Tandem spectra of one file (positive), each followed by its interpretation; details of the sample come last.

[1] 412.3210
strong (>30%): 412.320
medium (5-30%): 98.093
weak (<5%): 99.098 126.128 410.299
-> Composition C27H42NO2+; not identified further. tR 694 s.

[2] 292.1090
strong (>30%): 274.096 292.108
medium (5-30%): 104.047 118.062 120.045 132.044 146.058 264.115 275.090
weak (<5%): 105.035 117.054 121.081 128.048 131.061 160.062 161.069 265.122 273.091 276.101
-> Precursor loses H2O to 274.096. Ion C17H14N3O2+, likely [M+H]+ of C17H13N3O2; structure open. This scan alone may not settle the call. tR 703 s.

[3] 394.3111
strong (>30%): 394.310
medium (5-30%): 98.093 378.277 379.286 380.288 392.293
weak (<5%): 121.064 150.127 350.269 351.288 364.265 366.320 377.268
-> Main product ions: 378.277 C26H36NO+, 364.265 C25H34NO+, 150.127 C10H16N+, 121.064 C8H9O+. Ion formula probably C27H40NO+. tR 715 s.

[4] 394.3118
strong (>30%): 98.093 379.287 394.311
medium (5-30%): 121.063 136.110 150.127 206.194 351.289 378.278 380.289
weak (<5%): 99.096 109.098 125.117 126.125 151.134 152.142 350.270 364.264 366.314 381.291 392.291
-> Assigned ions: 378.278 C26H36NO+, 150.127 C10H16N+, 136.110 C9H14N+, 121.063 C8H9O+. Ion formula probably C27H40NO+. tR 717 s.
Ranked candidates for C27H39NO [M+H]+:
  16% CC1CCC2C(C)C3C(CC4C5CCC6=CC(=O)C=CC6(C)C5CCC43C)N2C1 (in silico)
  84% other

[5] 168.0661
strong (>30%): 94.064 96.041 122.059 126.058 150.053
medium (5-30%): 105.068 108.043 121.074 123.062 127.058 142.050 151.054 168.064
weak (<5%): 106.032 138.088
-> Precursor loses H2O to 150.053, CH2O2 to 122.059, C2H2O3 to 94.064. Fragment formulas: 150.053 C8H8NO2+, 142.050 C6H8NO3+, 122.059 C7H8NO+, 94.064 C6H8N+. Ion formula probably C8H10NO3+. Much of the strong signal is not assigned to this ion. tR 720 s.

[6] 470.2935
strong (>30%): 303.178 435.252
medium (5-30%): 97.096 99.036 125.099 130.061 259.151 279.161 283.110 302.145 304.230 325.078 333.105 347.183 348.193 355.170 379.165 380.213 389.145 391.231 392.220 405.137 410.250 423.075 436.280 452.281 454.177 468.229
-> Precursor loses H2O to 452.281, H2O + NH3 to 435.252. Formula: undetermined. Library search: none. tR 733 s.

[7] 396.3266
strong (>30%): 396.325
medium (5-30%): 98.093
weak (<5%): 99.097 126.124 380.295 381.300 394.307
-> Composition C27H42NO+; not identified further. tR 781 s.

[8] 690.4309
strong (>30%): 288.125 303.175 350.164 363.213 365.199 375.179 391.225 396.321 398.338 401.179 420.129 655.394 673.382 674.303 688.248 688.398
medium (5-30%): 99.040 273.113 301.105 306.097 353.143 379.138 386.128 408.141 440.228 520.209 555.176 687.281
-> Precursor loses H2O + NH3 to 655.394. Tentative formulas, best first: C35H61N3NaO9+ (80% of fragment height). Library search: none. tR 782 s.

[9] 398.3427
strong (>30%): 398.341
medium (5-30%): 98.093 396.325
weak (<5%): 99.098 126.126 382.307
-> Peaks explained: 382.307 C26H40NO+, 126.126 C8H16N+. Composition C27H44NO+; not identified further. tR 793 s.

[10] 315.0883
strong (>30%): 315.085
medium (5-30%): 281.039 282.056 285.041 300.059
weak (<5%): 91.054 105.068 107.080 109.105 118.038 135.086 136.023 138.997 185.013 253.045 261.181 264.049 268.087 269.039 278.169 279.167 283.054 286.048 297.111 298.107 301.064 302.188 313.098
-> Fragments: 285.041 C15H9O6+, 105.068 C8H9+. Ion C17H15O6+, likely [M+H]+ of C17H14O6; structure open. tR 811 s.

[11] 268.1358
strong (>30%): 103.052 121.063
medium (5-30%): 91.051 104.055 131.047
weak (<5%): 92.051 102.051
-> Tentative formulas, best first: C14H22NO2S+ (65% of fragment height). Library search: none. tR 845 s.

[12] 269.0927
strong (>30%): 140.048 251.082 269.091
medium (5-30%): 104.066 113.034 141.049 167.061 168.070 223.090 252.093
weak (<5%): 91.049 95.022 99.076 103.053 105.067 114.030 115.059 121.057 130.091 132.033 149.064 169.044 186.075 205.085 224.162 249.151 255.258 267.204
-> Precursor loses H2O to 251.082, C5H7NO3 to 140.048. Fragments: 251.082 C15H11N2O2+, 167.061 C11H7N2+, 140.048 C10H6N+, 113.034 C4H5N2O2+. Ion C15H13N2O3+, likely [M+H]+ of C15H12N2O3; structure open. tR 856 s.

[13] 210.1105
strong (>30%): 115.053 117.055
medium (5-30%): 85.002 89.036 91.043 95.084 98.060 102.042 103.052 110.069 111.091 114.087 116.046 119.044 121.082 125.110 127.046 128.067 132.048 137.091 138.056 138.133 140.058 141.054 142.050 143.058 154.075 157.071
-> Tentative formulas, best first: C11H16NO3+ (52% of fragment height). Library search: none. tR 870 s.

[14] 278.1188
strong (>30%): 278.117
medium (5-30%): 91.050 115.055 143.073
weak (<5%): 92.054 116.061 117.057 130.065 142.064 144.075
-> Fragments: 142.064 C10H8N+, 130.065 C9H8N+, 115.055 C9H7+. Ion formula probably C18H16NO2+. tR 880 s.

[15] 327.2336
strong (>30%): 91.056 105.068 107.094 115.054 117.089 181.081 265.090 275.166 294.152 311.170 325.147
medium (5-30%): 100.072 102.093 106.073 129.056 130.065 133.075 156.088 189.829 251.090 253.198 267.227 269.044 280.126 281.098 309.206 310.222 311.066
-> Assigned ions: 117.089 C6H13O2+, 115.054 C9H7+, 105.068 C8H9+, 91.056 C7H7+. Ion formula probably C22H31O2+. Much of the strong signal is not assigned to this ion. tR 884 s.

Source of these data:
Organism: Bacteria (unidentified marine isolate)
Mass spectrometer: micrOTOF-Q II
Preparation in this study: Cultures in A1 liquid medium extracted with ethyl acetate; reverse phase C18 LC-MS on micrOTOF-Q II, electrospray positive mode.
Run details: medium: A1 liquid medium; material: bacterial culture extract; extract: ethyl acetate; insecticidal activity class: C; method: C18 reverse phase, ESI positive, micrOTOF-Q II
Data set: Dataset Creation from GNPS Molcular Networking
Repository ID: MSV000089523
